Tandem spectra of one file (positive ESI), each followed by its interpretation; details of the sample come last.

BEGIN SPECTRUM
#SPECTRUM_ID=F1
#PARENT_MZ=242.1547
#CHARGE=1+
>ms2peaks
* 58.066 -> 77 = C3H8N+
* 81.071 -> 20 = C6H9+
* 84.081 -> 8 = C5H10N+
* 91.055 -> 100 = C7H7+
* 92.058 -> 6
* 95.086 -> 8 = C7H11+
* 109.102 -> 6 = C8H13+
* 121.101 -> 5 = C9H13+
* 123.117 -> 40 = C9H15+
* 134.097 -> 8 = C9H12N+
* 140.144 -> 14
* 150.091 -> 17 = C9H12NO+
* 181.101 -> 18 = C14H13+
* 242.154 -> 47 = precursor
END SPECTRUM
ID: Ion formula probably C16H20NO+. Estimated probability 0.89. Observed at 3.0 min.

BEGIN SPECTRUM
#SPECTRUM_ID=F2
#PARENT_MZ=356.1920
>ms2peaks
* 72.082 -> 5
* 73.029 -> 100 = C3H5O2+
* 89.060 -> 78 = C4H9O2+
* 107.071 -> 5 = C4H11O3+
* 117.055 -> 4 = C5H9O3+
* 133.086 -> 63 = C6H13O3+
* 177.113 -> 14 = C8H17O4+
* 261.022 -> 7
* 283.175 -> 11 = C12H27O7+
END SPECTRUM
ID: C14H30NO9+; most likely C14H26O9 as [M+NH4]+. No structure assigned. Estimated probability 0.72. Observed at 3.1 min.
Ranked candidates for C14H26O9 [M+NH4]+: O=C(O)CCOCCOCCOCCOCCOCCC(=O)O, p=34%; O=COCCOCCOCCOCCOCCOCCOC=O (in silico), p=6%; none of these, p=60%

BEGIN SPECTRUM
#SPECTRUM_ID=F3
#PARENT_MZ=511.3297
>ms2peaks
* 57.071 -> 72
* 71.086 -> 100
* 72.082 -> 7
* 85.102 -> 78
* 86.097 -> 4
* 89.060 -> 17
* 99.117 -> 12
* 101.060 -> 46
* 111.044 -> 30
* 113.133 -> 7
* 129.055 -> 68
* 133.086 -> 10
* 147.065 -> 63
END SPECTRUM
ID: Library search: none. Formula: undetermined. Low-mass fragments fit 129.055 C6H9O3+, 113.133 C8H17+, 111.044 C6H7O2+, 101.060 C5H9O2+, 99.117 C7H15+, 89.060 C4H9O2+, 85.102 C6H13+, 72.082 C4H10N+, 71.086 C5H11+, 57.071 C4H9+. Commonly read as 89.060 (polyethylene glycol unit), though other structures fit. Observed at 3.0 min.

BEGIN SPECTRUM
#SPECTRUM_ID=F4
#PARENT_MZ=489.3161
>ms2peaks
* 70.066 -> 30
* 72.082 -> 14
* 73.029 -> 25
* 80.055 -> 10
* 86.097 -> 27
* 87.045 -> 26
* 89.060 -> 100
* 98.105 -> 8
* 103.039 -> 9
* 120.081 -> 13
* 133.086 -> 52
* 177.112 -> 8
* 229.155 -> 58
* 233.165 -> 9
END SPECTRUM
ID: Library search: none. Ranked ion formulas (unconfirmed): C24H45N2O8+, score 0.11. Low-mass fragments fit 133.086 C6H13O3+, 120.081 C8H10N+, 103.039 C4H7O3+, 89.060 C4H9O2+, 87.045 C4H7O2+, 86.097 C5H12N+, 73.029 C3H5O2+, 70.066 C4H8N+. Commonly read as 133.086 (polyethylene glycol unit), 89.060 (polyethylene glycol unit), 86.097 (leucine or isoleucine immonium), though other structures fit. Observed at 3.1 min.

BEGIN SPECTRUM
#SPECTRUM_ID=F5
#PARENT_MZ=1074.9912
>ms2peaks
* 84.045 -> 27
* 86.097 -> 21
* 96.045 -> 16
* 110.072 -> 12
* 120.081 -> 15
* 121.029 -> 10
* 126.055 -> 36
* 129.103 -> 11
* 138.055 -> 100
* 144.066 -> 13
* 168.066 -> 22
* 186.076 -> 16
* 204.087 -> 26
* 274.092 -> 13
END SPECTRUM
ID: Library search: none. Formula: undetermined. Low-mass fragments fit 144.066 C6H10NO3+, 138.055 C7H8NO2+, 129.103 C6H13N2O+, 126.055 C6H8NO2+, 120.081 C8H10N+, 110.072 C5H8N3+, 96.045 C5H6NO+, 86.097 C5H12N+, 84.045 C4H6NO+. Commonly read as 120.081 (phenylalanine immonium), 86.097 (leucine or isoleucine immonium), 84.045 (glutamate or glutamine fragment), though other structures fit. Observed at 3.1 min.

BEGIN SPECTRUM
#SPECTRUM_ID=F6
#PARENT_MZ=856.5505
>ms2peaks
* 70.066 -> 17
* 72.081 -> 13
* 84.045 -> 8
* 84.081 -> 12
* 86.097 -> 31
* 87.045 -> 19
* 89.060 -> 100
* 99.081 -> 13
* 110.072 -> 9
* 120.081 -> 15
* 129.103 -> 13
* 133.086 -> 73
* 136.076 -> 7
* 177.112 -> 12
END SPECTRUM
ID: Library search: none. Formula: undetermined. Low-mass fragments fit 136.076 C8H10NO+, 133.086 C6H13O3+, 129.103 C6H13N2O+, 120.081 C8H10N+, 110.072 C5H8N3+, 99.081 C6H11O+, 89.060 C4H9O2+, 87.045 C4H7O2+, 86.097 C5H12N+, 84.081 C5H10N+, 84.045 C4H6NO+, 72.081 C4H10N+, 70.066 C4H8N+. Commonly read as 133.086 (polyethylene glycol unit), 89.060 (polyethylene glycol unit), 70.066 (proline immonium), though other structures fit. Observed at 3.1 min.

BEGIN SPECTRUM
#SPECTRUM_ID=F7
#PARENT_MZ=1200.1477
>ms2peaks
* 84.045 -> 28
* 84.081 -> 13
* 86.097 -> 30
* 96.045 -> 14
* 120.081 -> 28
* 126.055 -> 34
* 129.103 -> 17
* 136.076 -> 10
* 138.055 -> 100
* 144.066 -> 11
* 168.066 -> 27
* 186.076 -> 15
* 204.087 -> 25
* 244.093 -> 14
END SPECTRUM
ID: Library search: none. Formula: undetermined. Low-mass fragments fit 144.066 C6H10NO3+, 138.055 C7H8NO2+, 136.076 C8H10NO+, 129.103 C6H13N2O+, 126.055 C6H8NO2+, 120.081 C8H10N+, 96.045 C5H6NO+, 86.097 C5H12N+, 84.081 C5H10N+, 84.045 C4H6NO+. Commonly read as 120.081 (phenylalanine immonium), 86.097 (leucine or isoleucine immonium), 84.045 (glutamate or glutamine fragment), though other structures fit. Observed at 3.1 min.

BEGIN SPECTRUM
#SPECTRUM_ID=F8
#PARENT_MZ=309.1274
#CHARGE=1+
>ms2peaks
* 100.040 -> 8 = C4H6NO2+
* 128.053 -> 48 = C6H10NS+
* 136.076 -> 16 = C8H10NO+ from *NC(=O)Cc1ccccc1
* 146.064 -> 10 = C6H12NOS+
* 174.059 -> 100 = C7H12NO2S+ from *CC1NC(C(=O)O)C(C)(C)S1
* 175.062 -> 6
* 177.102 -> 14 = C10H13N2O+
* 263.121 -> 16 = C14H19N2OS+
* 309.127 -> 16 = precursor
END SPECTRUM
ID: Likely benzylpenilloic acid, CC1(C)SC(CNC(=O)Cc2ccccc2)NC1C(=O)O (C15H20N2O3S, [M+H]+). Estimated probability 0.77. Observed at 3.1 min.
Ranked candidates for C15H20N2O3S [M+H]+: benzylpenilloic acid, CC1(C)SC(CNC(=O)Cc2ccccc2)NC1C(=O)O, p=77%; none of these, p=23%

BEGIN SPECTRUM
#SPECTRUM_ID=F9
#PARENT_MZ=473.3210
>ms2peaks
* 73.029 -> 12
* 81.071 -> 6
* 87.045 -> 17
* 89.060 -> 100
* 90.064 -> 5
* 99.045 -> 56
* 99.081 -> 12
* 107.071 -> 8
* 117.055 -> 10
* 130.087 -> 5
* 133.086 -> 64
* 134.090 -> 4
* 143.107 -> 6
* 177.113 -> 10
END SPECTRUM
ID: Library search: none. Ranked ion formulas (unconfirmed): C24H45N2O7+, score 0.10. Low-mass fragments fit 133.086 C6H13O3+, 117.055 C5H9O3+, 107.071 C4H11O3+, 99.081 C6H11O+, 99.045 C5H7O2+, 89.060 C4H9O2+, 87.045 C4H7O2+, 81.071 C6H9+, 73.029 C3H5O2+. Commonly read as 133.086 (polyethylene glycol unit), 89.060 (polyethylene glycol unit), though other structures fit. Observed at 3.2 min.

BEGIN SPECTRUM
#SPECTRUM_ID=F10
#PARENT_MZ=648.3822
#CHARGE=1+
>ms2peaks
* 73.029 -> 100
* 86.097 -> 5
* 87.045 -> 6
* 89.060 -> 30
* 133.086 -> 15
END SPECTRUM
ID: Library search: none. Ranked ion formulas (unconfirmed): C28H58NO15+, score 0.33. Low-mass fragments fit 133.086 C6H13O3+, 89.060 C4H9O2+, 87.045 C4H7O2+, 86.097 C5H12N+, 73.029 C3H5O2+. Commonly read as 133.086 (polyethylene glycol unit), 89.060 (polyethylene glycol unit), though other structures fit. Observed at 3.2 min.

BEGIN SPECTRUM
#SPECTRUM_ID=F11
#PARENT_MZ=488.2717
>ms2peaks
* 73.029 -> 100 = C3H5O2+
* 87.045 -> 5 = C4H7O2+
* 89.060 -> 52 = C4H9O2+
* 117.055 -> 5 = C5H9O3+
* 133.086 -> 35 = C6H13O3+
* 177.112 -> 5 = C8H17O4+
END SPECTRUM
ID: Ion formula probably C20H42NO12+. Estimated probability 0.59. Observed at 3.1 min.
Ranked candidates for C20H38O12 [M+NH4]+: O=COCCOCCOCCOCCOCCOCCOCCOCCOCCOC=O (in silico), p=12%; O=C(O)CCOCCOCCOCCOCCOCCOCCOCCOCCC(=O)O, p=7%; none of these, p=81%

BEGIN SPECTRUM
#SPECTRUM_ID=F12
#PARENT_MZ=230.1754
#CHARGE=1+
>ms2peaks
* 112.112 -> 20 = C7H14N+
* 130.123 -> 20 = C7H16NO+ from *N1CCCCC1CCO
* 174.113 -> 100 = C8H16NO3+ from *OC(=O)N1CCCCC1CCO
* 175.116 -> 7
* 230.175 -> 19 = precursor
END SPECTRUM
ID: Likely Icaridin, CCC(C)OC(=O)N1CCCCC1CCO (C12H23NO3, [M+H]+). Class: Piperidines. Estimated probability 0.81. Observed at 3.1 min.
Ranked candidates for C12H23NO3 [M+H]+: Icaridin, CCC(C)OC(=O)N1CCCCC1CCO, p=81%; none of these, p=19%

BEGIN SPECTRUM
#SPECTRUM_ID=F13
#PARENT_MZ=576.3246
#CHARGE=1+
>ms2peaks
* 73.029 -> 100 = C3H5O2+
* 87.045 -> 5 = C4H7O2+
* 89.060 -> 35 = C4H9O2+
* 117.055 -> 5 = C5H9O3+
* 133.086 -> 19 = C6H13O3+
* 159.065 -> 5 = C7H11O4+
* 216.123 -> 6 = C10H18NO4+
END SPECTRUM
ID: Ion formula probably C24H50NO14+. A better scan would help confirm this. Estimated probability 0.72. Observed at 3.2 min.
Ranked candidates for C24H46O14 [M+NH4]+: O=COCCOCCOCCOCCOCCOCCOCCOCCOCCOCCOCCOC=O (in silico), p=9%; O=C(O)CCOCCOCCOCCOCCOCCOCCOCCOCCOCCOCCC(=O)O, p=8%; none of these, p=83%

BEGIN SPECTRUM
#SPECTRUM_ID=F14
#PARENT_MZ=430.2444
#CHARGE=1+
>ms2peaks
* 115.039 -> 6 = C5H7O3+ from *C(=O)CCC(=O)OC
* 123.117 -> 28 = C9H15+
* 159.065 -> 14 = C7H11O4+ from *CCOC(=O)CCC(=O)OC
* 176.092 -> 5 = C7H14NO4+
* 216.123 -> 100 = C10H18NO4+
* 217.127 -> 9
END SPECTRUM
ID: Likely COC(=O)CCC(=O)OCCN1C(C)(C)CC(OC(=O)CCC(=O)OC)CC1(C)C (C21H35NO8, [M+H]+). Class: Carboxylic acids and derivatives. Estimated probability 0.78. Observed at 3.1 min.
Ranked candidates for C21H35NO8 [M+H]+: COC(=O)CCC(=O)OCCN1C(C)(C)CC(OC(=O)CCC(=O)OC)CC1(C)C, p=78%; none of these, p=22%

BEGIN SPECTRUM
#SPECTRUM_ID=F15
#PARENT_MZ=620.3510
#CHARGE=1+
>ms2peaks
* 73.029 -> 100 = C3H5O2+
* 89.060 -> 22 = C4H9O2+
* 117.055 -> 5 = C5H9O3+
* 133.086 -> 12 = C6H13O3+
END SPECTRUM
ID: C26H54NO15+; most likely C26H50O15 as [M+NH4]+. No structure assigned. Class: Carboxylic acids and derivatives. Estimated probability 0.85. Observed at 3.2 min.
Ranked candidates for C26H50O15 [M+NH4]+: O=C(O)CCOCCOCCOCCOCCOCCOCCOCCOCCOCCOCCOCCC(=O)O, p=47%; none of these, p=53%

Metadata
Organism or sample type: Mus musculus
Instrument: Q Exactive Plus
Run details: strain: Neuro-2a; material: cells; treatment: acetamiprid
Data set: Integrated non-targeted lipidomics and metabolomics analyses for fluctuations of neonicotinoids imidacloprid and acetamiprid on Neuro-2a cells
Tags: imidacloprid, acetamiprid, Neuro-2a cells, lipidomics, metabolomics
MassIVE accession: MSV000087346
